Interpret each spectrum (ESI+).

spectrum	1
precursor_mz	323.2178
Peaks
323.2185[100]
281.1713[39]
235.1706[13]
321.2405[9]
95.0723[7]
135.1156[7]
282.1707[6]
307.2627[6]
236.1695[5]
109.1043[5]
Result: Neutral losses: C3H6 to 281.1713. tR 7.0 min.

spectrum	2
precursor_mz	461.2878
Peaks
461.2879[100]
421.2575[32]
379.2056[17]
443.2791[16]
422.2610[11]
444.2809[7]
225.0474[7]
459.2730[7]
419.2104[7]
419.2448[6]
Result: Neutral losses: H2O to 443.2791. tR 7.1 min.

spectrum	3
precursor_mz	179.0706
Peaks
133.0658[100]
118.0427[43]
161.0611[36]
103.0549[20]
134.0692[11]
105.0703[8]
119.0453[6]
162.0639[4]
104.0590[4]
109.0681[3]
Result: Neutral losses: CH2O2 to 133.0658. Small ions: 105.0703 C8H9+, 103.0549 C8H7+. tR 7.1 min.

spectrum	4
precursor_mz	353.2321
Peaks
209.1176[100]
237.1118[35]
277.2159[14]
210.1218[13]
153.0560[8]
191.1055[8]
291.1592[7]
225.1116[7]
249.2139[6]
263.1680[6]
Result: Tentative formulas, best first: C20H33O5+ (score 0.68, explains 71%). Assuming C20H33O5+: assigned ions: 291.1592 C17H23O4+, 277.2159 C18H29O2+, 237.1118 C13H17O4+, 225.1116 C12H17O4+, 209.1176 C12H17O3+, 191.1055 C12H15O2+. tR 7.2 min.

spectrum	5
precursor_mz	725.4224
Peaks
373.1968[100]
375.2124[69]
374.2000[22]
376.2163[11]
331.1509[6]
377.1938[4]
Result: Tentative formulas, best first: C42H61O10+ (score 0.12, explains 100%). tR 6.4 min.

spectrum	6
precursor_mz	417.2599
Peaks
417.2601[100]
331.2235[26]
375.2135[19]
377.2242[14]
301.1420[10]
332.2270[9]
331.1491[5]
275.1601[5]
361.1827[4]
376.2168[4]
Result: Tentative composition C18H42O8P+. This ion alone may not settle the call. tR 7.2 min.

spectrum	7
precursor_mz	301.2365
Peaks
135.1171[100] (C10H15+ loss of C7H18O4)
217.1424[91] (C11H21O4+ loss of C6H12)
153.1276[60] (C10H17O+ loss of C7H16O3)
107.0871[24]
218.1465[21]
199.1375[20]
97.0664[18]
109.1034[16]
121.1041[16]
95.0851[14] (C7H11+)
Result: Ion C17H33O4+, likely [M+H]+ of C17H32O4; structure open. tR 7.0 min.
Structure candidates for C17H32O4 [M+H]+, most likely first: dipropan-2-yl undecanedioate, CC(C)OC(=O)CCCCCCCCCC(=O)OC(C)C (0.39) | 11-hexoxy-11-oxoundecanoic acid, CCCCCCOC(=O)CCCCCCCCCC(=O)O (0.03) | not listed (0.58)

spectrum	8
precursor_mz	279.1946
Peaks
279.1944[100] (C17H27O3+ precursor)
264.1723[30]
219.1748[25] (C15H23O+ loss of C2H4O2)
249.1490[14] (C15H21O3+ loss of C2H6)
149.0956[7] (C10H13O+ loss of C7H14O2)
265.1730[5]
220.1770[5]
163.1160[4]
205.1582[4] (C14H21O+ loss of C3H6O2)
263.1646[3] (C16H23O3+ loss of CH4)
Result: Tentative composition C17H27O3+. tR 5.7 min.

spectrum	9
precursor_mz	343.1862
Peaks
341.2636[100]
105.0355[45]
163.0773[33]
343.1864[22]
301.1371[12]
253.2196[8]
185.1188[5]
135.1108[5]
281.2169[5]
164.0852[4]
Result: Tentative composition C14H32O7P+. This spectrum alone may not be enough to confirm it. Much of the strong signal is not assigned to this ion. tR 6.7 min.

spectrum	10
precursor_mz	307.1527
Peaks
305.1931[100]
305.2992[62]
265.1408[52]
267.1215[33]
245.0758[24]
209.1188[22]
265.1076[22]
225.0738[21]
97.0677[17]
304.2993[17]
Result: Neutral losses: C2H2O to 265.1408. tR 5.7 min.

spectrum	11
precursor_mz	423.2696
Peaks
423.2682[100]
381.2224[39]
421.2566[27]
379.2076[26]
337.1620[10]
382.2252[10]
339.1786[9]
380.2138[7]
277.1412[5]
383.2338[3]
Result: Neutral losses: C3H6 to 381.2224. Tentative formulas, best first: C19H39N2O8+ (score 0.10, explains 76%). tR 7.2 min.

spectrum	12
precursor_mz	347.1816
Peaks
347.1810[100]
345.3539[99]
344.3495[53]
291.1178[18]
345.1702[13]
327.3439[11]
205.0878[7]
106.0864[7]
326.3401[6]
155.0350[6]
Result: Tentative composition C18H28NaO5+. This ion alone may not settle the call. Much of the strong signal is not assigned to this ion. tR 5.8 min.

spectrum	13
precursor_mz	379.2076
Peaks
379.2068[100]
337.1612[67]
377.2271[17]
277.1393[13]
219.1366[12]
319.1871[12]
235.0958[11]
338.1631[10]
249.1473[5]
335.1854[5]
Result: Neutral losses: C3H6 to 337.1612, C2H4O2 to 319.1871. Tentative formulas, best first: C16H31N2O8+ (score 0.12, explains 76%). tR 6.0 min.

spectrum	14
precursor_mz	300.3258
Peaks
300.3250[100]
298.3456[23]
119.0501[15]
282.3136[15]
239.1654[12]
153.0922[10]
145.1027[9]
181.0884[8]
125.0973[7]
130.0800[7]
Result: Tentative composition C19H42NO+. tR 5.9 min.

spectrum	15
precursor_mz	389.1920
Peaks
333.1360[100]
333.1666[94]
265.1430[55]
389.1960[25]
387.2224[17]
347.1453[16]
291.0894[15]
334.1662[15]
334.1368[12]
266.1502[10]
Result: Neutral losses: C3H6 to 347.1453. tR 6.6 min.

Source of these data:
Source given for the study: animalia
Acquired on: maXis
Preparation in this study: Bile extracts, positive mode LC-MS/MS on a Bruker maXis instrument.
Method: positive mode LC-MS/MS, maXis
Material: bile
Study: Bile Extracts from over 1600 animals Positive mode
Tags: Bile Acids, Animals, Bile Salts
